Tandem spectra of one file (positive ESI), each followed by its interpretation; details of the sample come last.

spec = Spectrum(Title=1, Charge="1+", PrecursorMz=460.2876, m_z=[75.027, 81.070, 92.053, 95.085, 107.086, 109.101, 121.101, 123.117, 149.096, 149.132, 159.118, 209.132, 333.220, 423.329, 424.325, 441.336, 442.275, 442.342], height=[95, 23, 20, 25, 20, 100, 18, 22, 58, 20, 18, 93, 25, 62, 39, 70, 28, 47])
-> Formula candidates: C27H42NO3S+, score 0.57. Under C27H42NO3S+: fragment formulas: 333.220 C24H29O+, 209.132 C16H17+, 159.118 C12H15+, 149.132 C11H17+, 149.096 C10H13O+, 123.117 C9H15+, 121.101 C9H13+, 109.101 C8H13+, 107.086 C8H11+, 95.085 C7H11+, 92.053 C3H10NS+, 81.070 C6H9+, 75.027 C3H7S+. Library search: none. RT = 321 s

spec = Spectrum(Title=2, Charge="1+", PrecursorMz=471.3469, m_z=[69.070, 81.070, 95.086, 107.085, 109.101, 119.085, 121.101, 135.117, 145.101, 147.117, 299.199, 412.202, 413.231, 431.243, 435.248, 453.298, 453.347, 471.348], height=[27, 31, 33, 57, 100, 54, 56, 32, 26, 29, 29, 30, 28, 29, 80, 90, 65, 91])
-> Low-mass fragments fit 147.117 C11H15+, 145.101 C11H13+, 135.117 C10H15+, 121.101 C9H13+, 119.085 C9H11+, 109.101 C8H13+, 107.085 C8H11+, 95.086 C7H11+, 81.070 C6H9+, 69.070 C5H9+. No confident formula. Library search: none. RT = 321 s

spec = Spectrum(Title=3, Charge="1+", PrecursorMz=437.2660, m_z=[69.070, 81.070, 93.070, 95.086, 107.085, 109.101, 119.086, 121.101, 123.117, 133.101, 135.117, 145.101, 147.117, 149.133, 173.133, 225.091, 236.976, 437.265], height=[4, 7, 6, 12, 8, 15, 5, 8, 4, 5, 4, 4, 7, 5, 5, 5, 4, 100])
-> Formula candidates: C21H42O7P+, score 0.58. If right, neutral C21H41O7P, [M+H]+. Under C21H42O7P+: main product ions: 173.133 C13H17+, 149.133 C11H17+, 147.117 C11H15+, 145.101 C11H13+, 135.117 C10H15+, 133.101 C10H13+, 123.117 C9H15+, 121.101 C9H13+, 119.086 C9H11+, 109.101 C8H13+, 107.085 C8H11+, 95.086 C7H11+, 93.070 C7H9+, 81.070 C6H9+, 69.070 C5H9+. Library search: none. RT = 322 s

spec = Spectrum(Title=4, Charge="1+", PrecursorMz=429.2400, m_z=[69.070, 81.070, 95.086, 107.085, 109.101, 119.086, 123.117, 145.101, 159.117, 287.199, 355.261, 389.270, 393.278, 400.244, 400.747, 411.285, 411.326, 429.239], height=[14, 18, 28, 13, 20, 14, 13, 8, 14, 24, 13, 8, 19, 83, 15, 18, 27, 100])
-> Ion formula C24H38KO4+; adduct and structure open. This ion alone may not settle the call. RT = 323 s

spec = Spectrum(Title=5, Charge="1+", PrecursorMz=451.3169, m_z=[95.086, 107.085, 145.101, 149.133, 215.179, 309.257, 310.259, 337.251, 355.263, 356.267, 373.274, 374.277, 391.287, 392.247, 410.258, 429.231, 447.242, 448.244], height=[5, 8, 20, 9, 7, 41, 11, 15, 41, 10, 100, 25, 8, 7, 5, 14, 35, 9], label=["C7H11+", "C8H11+", "C11H13+", "C11H17+", "C16H23+", "C23H33+", "", "C22H34NaO+", "C24H35O2+", "", "C24H37O3+", "", "", "", "", "", "", ""])
-> Tentative composition C28H44NaO3+. This ion alone may not settle the call. RT = 324 s

spec = Spectrum(Title=6, Charge="1+", PrecursorMz=798.5864, m_z=[109.101, 145.101, 149.132, 199.148, 201.164, 215.180, 245.154, 309.257, 310.261, 319.242, 327.268, 337.252, 355.263, 356.266, 373.274, 374.277, 391.284, 392.287], height=[2, 11, 5, 2, 2, 4, 3, 65, 7, 4, 3, 19, 60, 6, 89, 9, 100, 12], label=["", "C11H13+", "C11H17+", "", "", "C16H23+", "", "C23H33+", "", "C24H31+", "", "C24H33O+", "C24H35O2+", "", "C24H37O3+", "", "C24H39O4+", ""])
-> [2M+NH4]+ of C24H38O4; best candidate, uncertain: 12-Ketolithocholic acid, CC(CCC(=O)O)C1CCC2C3CCC4CC(O)CCC4(C)C3CC(=O)C12C. Class: Steroids and steroid derivatives. This ion alone may not settle the call. RT = 324 s

spec = Spectrum(Title=7, Charge="1+", PrecursorMz=309.2563, m_z=[81.070, 93.070, 95.085, 105.070, 107.085, 109.101, 121.101, 145.101, 147.117, 149.132, 159.117, 161.132, 199.148, 201.164, 213.164, 215.179, 227.179, 309.257], height=[5, 3, 4, 3, 6, 3, 3, 43, 6, 16, 4, 5, 8, 10, 6, 9, 7, 100], label=["C6H9+", "C7H9+", "C7H11+", "C8H9+", "C8H11+", "C8H13+", "C9H13+", "C11H13+", "C11H15+", "C11H17+", "C12H15+", "C12H17+", "C15H19+", "C15H21+", "C16H21+", "C16H23+", "C17H23+", "C23H33+ (precursor)"])
-> Tentative composition C23H33+. This ion alone may not settle the call. RT = 324 s

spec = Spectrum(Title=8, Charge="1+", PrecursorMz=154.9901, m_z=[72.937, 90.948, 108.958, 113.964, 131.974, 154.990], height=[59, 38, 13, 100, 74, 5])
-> Likely inorganic or metal-containing ion. RT = 325 s

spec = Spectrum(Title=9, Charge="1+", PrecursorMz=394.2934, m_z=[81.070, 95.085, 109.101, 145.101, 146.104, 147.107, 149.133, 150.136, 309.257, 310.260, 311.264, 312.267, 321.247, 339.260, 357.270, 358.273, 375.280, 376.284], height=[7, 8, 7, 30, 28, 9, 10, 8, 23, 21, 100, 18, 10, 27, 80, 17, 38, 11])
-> Low-mass fragments fit 149.133 C11H17+, 145.101 C11H13+, 109.101 C8H13+, 95.085 C7H11+, 81.070 C6H9+. No confident formula. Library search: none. RT = 325 s

spec = Spectrum(Title=10, Charge="1+", PrecursorMz=401.3410, m_z=[81.070, 93.070, 95.085, 107.086, 109.101, 121.101, 133.101, 135.117, 145.101, 147.117, 159.117, 161.132, 165.091, 173.132, 275.238, 289.252, 383.333, 401.343], height=[36, 27, 43, 47, 36, 27, 36, 26, 38, 37, 47, 29, 49, 24, 28, 32, 68, 100], label=["C6H9+", "C7H9+", "C7H11+", "C8H11+", "C8H13+", "C9H13+", "C10H13+", "C10H15+", "C11H13+", "C11H15+", "C12H15+", "C12H17+", "C10H13O2+", "C13H17+", "C19H31O+", "C20H33O+", "", "C27H45O2+ (precursor)"])
-> Ion formula C27H45O2+; adduct and structure open. Class: Steroids and steroid derivatives. RT = 326 s.
Structure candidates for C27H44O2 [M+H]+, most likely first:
Calcidiol, C=C1CCC(O)CC1=CC=C1CCCC2(C)C1CCC2C(C)CCCC(C)(C)O 17%
Colestolone, CC(C)CCCC(C)C1CC(=O)C2=C3CCC4CC(O)CCC4(C)C3CCC21C 16%
27alpha-Hydroxy-8-dehydrocholesterol, CC(CO)CCCC(C)C1CCC2C3=C(CCC21C)C1(C)CCC(O)CC1=CC3 15%
cholesta-5,7-dien-3beta,25-diol, CC(CCCC(C)(C)O)C1CCC2C3=CC=C4CC(O)CCC4(C)C3CCC21C 9%
C=C1CCC(O)CC1=CC=C1CCCC2(C)C1CCC2C(C)CCCC(C)CO 6%
something else 37%

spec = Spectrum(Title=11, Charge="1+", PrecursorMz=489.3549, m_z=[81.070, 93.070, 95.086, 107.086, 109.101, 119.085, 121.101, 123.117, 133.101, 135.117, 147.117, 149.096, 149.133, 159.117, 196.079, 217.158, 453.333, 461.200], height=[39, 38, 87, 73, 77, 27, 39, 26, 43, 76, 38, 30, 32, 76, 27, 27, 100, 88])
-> Precursor loses 2 H2O to 453.333. Low-mass fragments fit 159.117 C12H15+, 149.133 C11H17+, 149.096 C10H13O+, 147.117 C11H15+, 135.117 C10H15+, 133.101 C10H13+, 123.117 C9H15+, 121.101 C9H13+, 119.085 C9H11+, 109.101 C8H13+, 107.086 C8H11+, 95.086 C7H11+, 93.070 C7H9+, 81.070 C6H9+. No confident formula. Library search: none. RT = 327 s

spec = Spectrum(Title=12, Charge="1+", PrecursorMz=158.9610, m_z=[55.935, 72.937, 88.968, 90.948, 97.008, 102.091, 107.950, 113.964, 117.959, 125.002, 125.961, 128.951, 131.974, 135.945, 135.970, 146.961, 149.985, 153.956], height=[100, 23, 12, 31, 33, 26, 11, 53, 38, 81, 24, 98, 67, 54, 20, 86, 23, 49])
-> Likely inorganic or metal-containing ion. RT = 327 s

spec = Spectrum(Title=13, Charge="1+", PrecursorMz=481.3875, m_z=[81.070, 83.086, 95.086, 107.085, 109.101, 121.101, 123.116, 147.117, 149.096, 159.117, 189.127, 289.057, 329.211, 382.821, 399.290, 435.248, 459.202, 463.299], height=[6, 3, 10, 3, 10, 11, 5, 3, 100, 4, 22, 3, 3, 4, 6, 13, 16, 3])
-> Formula candidates: C29H53O5+, score 0.52. If right, neutral C29H52O5, [M+H]+. Under C29H53O5+: assigned ions: 189.127 C13H17O+, 149.096 C10H13O+, 123.116 C9H15+, 121.101 C9H13+, 109.101 C8H13+, 95.086 C7H11+, 81.070 C6H9+. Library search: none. RT = 328 s

spec = Spectrum(Title=14, Charge="1+", PrecursorMz=794.5560, m_z=[145.101, 147.117, 165.127, 307.241, 325.252, 326.257, 335.237, 353.248, 354.251, 371.258, 372.262, 389.269, 390.272, 406.295, 447.345], height=[3, 7, 3, 4, 45, 4, 6, 16, 2, 100, 11, 69, 6, 12, 3], label=["", "C11H15+", "", "", "C23H33O+", "", "C24H31O+", "C24H33O2+", "", "C24H35O3+", "", "C24H37O4+", "", "C24H40NO4+", ""])
-> Likely formula C24H36O4 ([2M+NH4]+, ion C48H76NO8+). Class: Steroids and steroid derivatives. This ion alone may not settle the call. RT = 329 s

spec = Spectrum(Title=15, Charge="1+", PrecursorMz=777.5301, m_z=[74.077, 147.117, 325.252, 353.249, 371.258, 389.268, 490.204], height=[5, 23, 73, 22, 100, 6, 7], label=["", "C11H15+", "C23H33O+", "C24H33O2+", "C24H35O3+", "C24H37O4+", ""])
-> Tentative composition C48H73O8+. RT = 329 s

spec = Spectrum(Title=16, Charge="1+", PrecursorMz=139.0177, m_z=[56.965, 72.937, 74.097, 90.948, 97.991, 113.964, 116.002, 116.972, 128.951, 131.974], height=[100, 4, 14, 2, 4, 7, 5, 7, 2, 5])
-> Likely inorganic or metal-containing ion. RT = 331 s

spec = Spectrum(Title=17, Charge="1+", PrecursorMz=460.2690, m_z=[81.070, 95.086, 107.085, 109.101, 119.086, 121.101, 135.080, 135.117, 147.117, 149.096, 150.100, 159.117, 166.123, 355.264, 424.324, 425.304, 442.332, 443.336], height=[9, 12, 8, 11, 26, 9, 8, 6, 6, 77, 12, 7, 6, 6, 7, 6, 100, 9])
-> Low-mass fragments fit 166.123 C10H16NO+, 159.117 C12H15+, 149.096 C10H13O+, 147.117 C11H15+, 135.117 C10H15+, 121.101 C9H13+, 119.086 C9H11+, 109.101 C8H13+, 107.085 C8H11+, 95.086 C7H11+, 81.070 C6H9+. No confident formula. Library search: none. RT = 331 s

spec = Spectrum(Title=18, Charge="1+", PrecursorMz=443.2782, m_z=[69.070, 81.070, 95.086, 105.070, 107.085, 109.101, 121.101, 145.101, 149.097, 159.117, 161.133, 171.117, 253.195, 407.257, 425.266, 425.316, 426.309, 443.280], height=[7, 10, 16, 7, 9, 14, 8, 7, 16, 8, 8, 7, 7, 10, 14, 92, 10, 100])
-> Ion formula C27H39O5+; adduct and structure open. RT = 331 s

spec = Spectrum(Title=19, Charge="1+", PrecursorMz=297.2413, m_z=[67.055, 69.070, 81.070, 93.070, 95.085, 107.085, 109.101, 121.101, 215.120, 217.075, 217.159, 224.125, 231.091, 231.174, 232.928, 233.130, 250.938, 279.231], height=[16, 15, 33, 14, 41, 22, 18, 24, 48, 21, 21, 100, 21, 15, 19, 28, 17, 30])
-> Tentative composition C18H33O3+. Much of the strong signal is not assigned to this ion. RT = 332 s

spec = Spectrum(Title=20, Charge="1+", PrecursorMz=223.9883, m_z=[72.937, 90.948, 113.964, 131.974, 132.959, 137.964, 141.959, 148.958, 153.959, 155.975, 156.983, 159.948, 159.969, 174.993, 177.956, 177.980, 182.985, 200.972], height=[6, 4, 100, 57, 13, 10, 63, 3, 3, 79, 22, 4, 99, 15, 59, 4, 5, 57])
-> Likely inorganic or metal-containing ion. RT = 334 s

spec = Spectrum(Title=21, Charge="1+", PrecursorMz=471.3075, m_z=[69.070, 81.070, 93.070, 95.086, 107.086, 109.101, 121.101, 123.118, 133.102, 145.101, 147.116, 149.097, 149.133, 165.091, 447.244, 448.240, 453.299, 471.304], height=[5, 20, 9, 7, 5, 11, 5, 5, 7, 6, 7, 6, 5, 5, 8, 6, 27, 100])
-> Precursor loses H2O to 453.299. Formula candidates: C22H48O8P+, score 0.61; C27H44NaO5+, score 0.19. If right, neutral C22H47O8P, [M+H]+. Under C22H48O8P+: main product ions: 453.299 C22H46O7P+, 165.091 C10H13O2+, 149.133 C11H17+, 149.097 C10H13O+, 147.116 C11H15+, 145.101 C11H13+, 133.102 C10H13+, 121.101 C9H13+, 109.101 C8H13+, 107.086 C8H11+, 95.086 C7H11+, 93.070 C7H9+, 81.070 C6H9+, 69.070 C5H9+. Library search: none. RT = 334 s

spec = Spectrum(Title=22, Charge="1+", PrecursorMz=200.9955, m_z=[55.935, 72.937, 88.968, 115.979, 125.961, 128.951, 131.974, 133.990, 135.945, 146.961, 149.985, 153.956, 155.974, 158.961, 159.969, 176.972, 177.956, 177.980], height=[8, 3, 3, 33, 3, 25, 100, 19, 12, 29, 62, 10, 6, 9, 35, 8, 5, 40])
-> Likely inorganic or metal-containing ion. RT = 335 s

spec = Spectrum(Title=23, Charge="1+", PrecursorMz=395.1486, m_z=[85.028, 107.049, 141.055, 149.060, 153.055, 177.055, 183.065, 195.065, 196.069, 207.065, 247.097, 283.096, 289.106, 301.106, 302.109], height=[9, 100, 2, 5, 42, 13, 26, 92, 2, 9, 2, 6, 31, 75, 3], label=["C4H5O2+", "C7H7O+", "", "C9H9O2+", "C8H9O3+", "C10H9O3+", "C9H11O4+", "C10H11O4+", "", "C11H11O4+", "", "C17H15O4+", "C16H17O5+", "C17H17O5+", ""])
-> [M+H]+ of C23H22O6; best candidate, uncertain: COc1cc(O)c(Cc2ccccc2O)c(O)c1C(=O)CCc1ccc(O)cc1. Class: Diarylheptanoids. RT = 335 s.
Structure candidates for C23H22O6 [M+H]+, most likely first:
COc1cc(O)c(Cc2ccccc2O)c(O)c1C(=O)CCc1ccc(O)cc1 59%
something else 41%

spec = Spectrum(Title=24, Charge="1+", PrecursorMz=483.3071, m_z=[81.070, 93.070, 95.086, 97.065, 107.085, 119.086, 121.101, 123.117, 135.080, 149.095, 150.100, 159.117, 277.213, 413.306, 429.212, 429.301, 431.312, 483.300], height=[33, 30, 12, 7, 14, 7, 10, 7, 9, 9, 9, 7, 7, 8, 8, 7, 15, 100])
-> Low-mass fragments fit 159.117 C12H15+, 123.117 C9H15+, 121.101 C9H13+, 119.086 C9H11+, 107.085 C8H11+, 97.065 C6H9O+, 95.086 C7H11+, 93.070 C7H9+, 81.070 C6H9+. No confident formula. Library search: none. RT = 336 s

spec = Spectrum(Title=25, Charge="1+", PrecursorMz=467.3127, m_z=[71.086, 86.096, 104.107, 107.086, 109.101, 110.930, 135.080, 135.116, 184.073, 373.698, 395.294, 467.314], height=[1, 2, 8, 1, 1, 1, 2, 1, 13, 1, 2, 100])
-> Low-mass fragments fit 135.116 C10H15+, 109.101 C8H13+, 107.086 C8H11+, 104.107 C5H14NO+, 86.096 C5H12N+, 71.086 C5H11+. No confident formula. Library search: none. RT = 338 s

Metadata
Species: Rattus norvegicus
Acquired on: maXis
This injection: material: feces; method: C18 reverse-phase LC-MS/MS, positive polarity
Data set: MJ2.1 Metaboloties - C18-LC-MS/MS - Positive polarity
